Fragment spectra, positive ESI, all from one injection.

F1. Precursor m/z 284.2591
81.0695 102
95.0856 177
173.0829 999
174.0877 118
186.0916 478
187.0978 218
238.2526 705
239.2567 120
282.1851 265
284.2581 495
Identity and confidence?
C17H34NO2+; most likely C17H33NO2 as [M+H]+. No structure assigned. RT = 636 s

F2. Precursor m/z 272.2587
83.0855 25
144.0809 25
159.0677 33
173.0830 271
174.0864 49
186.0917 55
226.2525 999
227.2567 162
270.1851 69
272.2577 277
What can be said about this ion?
C16H34NO2+; most likely C16H33NO2 as [M+H]+. No structure assigned. A better scan would help confirm this. Confidence 0.82. RT = 646 s.
Chance of each structure for C16H33NO2 [M+H]+: 0.15 2-aminohexadecanoic acid, CCCCCCCCCCCCCCC(N)C(=O)O; 0.85 none of these
Peak assignments: 226.2525 C15H32N+ (loss of CH2O2); 272.2577 C16H34NO2+ precursor

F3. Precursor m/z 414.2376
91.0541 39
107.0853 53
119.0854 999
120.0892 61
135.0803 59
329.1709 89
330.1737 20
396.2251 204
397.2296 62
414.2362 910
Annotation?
Best ion formula, uncertain: C21H33N3NaO4+. This ion alone may not settle the call. Confidence 0.64. RT = 647 s.
Peak assignments: 107.0853 C8H11+; 119.0854 C9H11+; 135.0803 C9H11O+; 329.1709 C18H26NaO4+ (loss of C3H7N3); 396.2251 C21H31N3NaO3+ (loss of H2O); 414.2362 C21H33N3NaO4+ precursor

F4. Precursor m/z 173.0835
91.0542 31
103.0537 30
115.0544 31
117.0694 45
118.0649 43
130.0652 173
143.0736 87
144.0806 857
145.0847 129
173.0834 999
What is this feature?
Losses from the precursor: CH2O to 143.0736. By mass alone: 144.0806 C10H10N+, 130.0652 C9H8N+, 118.0649 C8H8N+. Commonly read as 130.0652 (indole methylene), though other structures fit. RT = 663 s

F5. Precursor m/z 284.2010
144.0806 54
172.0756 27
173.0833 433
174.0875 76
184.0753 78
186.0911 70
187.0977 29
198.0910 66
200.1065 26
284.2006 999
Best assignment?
Tentatively 3-methyl-2-[(E)-non-2-enyl]-1H-quinolin-4-one, CCCCCCC=CCc1[nH]c2ccccc2c(=O)c1C (C19H25NO, [M+H]+). Likely class: Quinolines and derivatives. Confidence 0.62. RT = 675 s.
Chance of each structure for C19H25NO [M+H]+: 0.62 3-methyl-2-[(E)-non-2-enyl]-1H-quinolin-4-one, CCCCCCC=CCc1[nH]c2ccccc2c(=O)c1C; 0.06 2-methyl-3-[(Z)-non-2-enyl]-1H-quinolin-4-one, CCCCCCC=CCc1c(C)[nH]c2ccccc2c1=O; 0.32 none of these
Peak assignments: 144.0806 C10H10N+ (loss of C9H16O); 172.0756 C11H10NO+ (loss of C8H16); 184.0753 C12H10NO+ (loss of C7H16); 186.0911 C12H12NO+ (loss of C7H14); 198.0910 C13H12NO+ (loss of C6H14); 200.1065 C13H14NO+ (loss of C6H12); 284.2006 C19H26NO+ precursor

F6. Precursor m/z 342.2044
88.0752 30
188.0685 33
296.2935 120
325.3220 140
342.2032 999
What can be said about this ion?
Best ion formula, uncertain: C19H29NNaO3+. RT = 681 s

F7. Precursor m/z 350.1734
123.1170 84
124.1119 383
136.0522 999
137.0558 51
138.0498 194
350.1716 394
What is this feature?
By mass alone: 124.1119 C8H14N+, 123.1170 C9H15+. RT = 690 s

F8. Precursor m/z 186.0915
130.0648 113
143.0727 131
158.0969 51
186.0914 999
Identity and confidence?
C12H12NO+; most likely C12H11NO as [M+H]+. No structure assigned. Confidence 0.78. RT = 695 s.
Chance of each structure for C12H11NO [M+H]+: 0.12 1,2,3,4-tetrahydrocyclopenta[b]quinolin-9-one, O=c1c2c([nH]c3ccccc13)CCC2; 0.88 none of these
Peak assignments: 130.0648 C9H8N+ (loss of C3H4O); 158.0969 C11H12N+ (loss of CO); 186.0914 C12H12NO+ precursor

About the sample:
Organism or sample type: Burkholderia
MS platform: impact
Time: 48 h
Extract: ethyl acetate
Medium: LB
Dataset: Burkholderia trimethoprim LB
Tags: Burkholderia, Trimethoprim
Accession: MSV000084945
